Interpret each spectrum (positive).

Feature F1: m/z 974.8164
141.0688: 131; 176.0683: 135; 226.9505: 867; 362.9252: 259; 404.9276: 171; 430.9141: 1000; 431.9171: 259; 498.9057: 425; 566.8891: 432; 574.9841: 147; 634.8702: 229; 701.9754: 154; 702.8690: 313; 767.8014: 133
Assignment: Ion formula probably C63H108NO6+. Some main peaks are unassigned, so the spectrum may be mixed. tR 13.2 min.

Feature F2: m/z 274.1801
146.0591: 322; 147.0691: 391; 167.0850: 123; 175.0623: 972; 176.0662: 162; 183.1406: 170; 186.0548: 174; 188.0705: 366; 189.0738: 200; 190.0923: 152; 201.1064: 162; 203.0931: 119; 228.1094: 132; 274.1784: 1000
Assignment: Ion C17H24NO2+, likely [M+H]+ of C17H23NO2; structure open. tR 10.5 min.

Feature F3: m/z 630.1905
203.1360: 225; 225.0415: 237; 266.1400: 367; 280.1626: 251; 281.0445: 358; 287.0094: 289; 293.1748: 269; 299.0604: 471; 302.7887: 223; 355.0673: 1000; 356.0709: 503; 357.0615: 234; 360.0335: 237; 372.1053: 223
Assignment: Unassigned. tR 9.6 min.

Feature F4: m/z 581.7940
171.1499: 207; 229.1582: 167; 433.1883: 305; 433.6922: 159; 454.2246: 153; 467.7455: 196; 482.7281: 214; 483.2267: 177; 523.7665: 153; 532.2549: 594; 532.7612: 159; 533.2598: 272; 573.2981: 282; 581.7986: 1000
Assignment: By mass alone: 171.1499 C9H19N2O+. tR 4.3 min.

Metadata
Study organism: Homo sapiens
Acquired on: maXis
Preparation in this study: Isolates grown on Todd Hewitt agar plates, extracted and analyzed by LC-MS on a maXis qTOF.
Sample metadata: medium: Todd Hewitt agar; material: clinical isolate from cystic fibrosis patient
Project: CF Strains Todd Hewitt Agar
